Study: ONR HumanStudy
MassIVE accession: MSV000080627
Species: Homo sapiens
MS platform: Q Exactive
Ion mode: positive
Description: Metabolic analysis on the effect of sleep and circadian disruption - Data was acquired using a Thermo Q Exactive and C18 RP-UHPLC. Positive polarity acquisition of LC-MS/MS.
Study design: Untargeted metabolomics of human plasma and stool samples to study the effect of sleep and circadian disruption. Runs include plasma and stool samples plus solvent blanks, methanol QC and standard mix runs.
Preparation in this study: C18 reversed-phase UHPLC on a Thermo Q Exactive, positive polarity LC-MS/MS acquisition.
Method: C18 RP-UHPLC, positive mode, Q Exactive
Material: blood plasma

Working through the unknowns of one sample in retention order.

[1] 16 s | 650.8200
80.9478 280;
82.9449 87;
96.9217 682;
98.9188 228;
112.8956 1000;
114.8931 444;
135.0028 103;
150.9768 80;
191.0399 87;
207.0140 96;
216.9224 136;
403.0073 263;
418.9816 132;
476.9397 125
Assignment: Reads as inorganic or metal-containing ion.

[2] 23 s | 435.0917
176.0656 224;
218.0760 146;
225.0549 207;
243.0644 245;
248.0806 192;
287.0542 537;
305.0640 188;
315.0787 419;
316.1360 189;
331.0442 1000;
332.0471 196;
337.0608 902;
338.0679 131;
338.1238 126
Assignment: Tentative formulas, best first: C14H20N4O10P+ (93% of fragment height). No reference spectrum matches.

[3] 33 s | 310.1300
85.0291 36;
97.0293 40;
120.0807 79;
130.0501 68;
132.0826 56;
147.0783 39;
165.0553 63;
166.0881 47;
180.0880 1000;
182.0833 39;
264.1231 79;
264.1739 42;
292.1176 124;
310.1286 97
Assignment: By mass alone: 130.0501 C5H8NO3+, 120.0807 C8H10N+. No confident formula. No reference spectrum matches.

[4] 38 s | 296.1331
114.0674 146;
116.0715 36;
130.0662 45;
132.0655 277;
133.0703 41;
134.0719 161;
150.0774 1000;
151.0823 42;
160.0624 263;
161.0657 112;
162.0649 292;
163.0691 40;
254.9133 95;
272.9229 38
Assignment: By mass alone: 132.0655 C5H10NO3+. No confident formula. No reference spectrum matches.

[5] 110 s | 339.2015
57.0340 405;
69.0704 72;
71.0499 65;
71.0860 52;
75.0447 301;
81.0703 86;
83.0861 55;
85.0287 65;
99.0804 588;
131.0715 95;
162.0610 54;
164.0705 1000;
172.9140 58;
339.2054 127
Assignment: By mass alone: 85.0287 C4H5O2+, 83.0861 C6H11+, 81.0703 C6H9+, 75.0447 C3H7O2+, 71.0860 C5H11+, 71.0499 C4H7O+, 69.0704 C5H9+, 57.0340 C3H5O+. Tentative formulas, best first: C16H27N4O4+ (76% of fragment height). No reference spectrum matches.

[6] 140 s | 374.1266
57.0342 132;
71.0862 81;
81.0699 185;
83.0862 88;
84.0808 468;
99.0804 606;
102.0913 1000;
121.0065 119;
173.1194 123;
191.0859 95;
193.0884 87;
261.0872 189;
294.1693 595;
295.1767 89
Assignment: C16H24NO7S+; most likely C16H23NO7S as [M+H]+. No structure assigned.
Candidates for C16H23NO7S [M+H]+, with the chance of each: O=C(CCCCc1ccc(O)c(OS(=O)(=O)O)c1)N1CCC(O)CC1 0.46; O=C(CCCCc1ccc(O)c(OS(=O)(=O)O)c1)N1CCCC(O)C1 (in silico) 0.03; something else 0.51
Assigned peaks: 294.1693: C16H24NO4+ (SO3 lost); 191.0859: C15H11+; 173.1194: C12H15N+•; 102.0913: C5H12NO+; 99.0804: C6H11O+; 84.0808: C5H10N+; 83.0862: C6H11+; 81.0699: C6H9+; 71.0862: C5H11+; 57.0342: C3H5O+

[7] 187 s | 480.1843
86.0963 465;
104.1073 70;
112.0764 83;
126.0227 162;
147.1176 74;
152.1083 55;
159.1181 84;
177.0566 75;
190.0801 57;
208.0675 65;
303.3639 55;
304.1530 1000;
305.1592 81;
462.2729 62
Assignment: Tentative composition C21H31NNaO10+. This ion alone may not settle the call.
Assigned peaks: 304.1530: C15H23NNaO4+; 147.1176: C11H15+; 112.0764: C6H10NO+; 104.1073: C5H14NO+; 86.0963: C5H12N+

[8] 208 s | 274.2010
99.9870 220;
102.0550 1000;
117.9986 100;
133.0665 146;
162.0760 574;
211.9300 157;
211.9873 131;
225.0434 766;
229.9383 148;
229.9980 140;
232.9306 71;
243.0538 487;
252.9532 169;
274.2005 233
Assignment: By mass alone: 102.0550 C4H8NO2+. No confident formula. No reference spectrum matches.
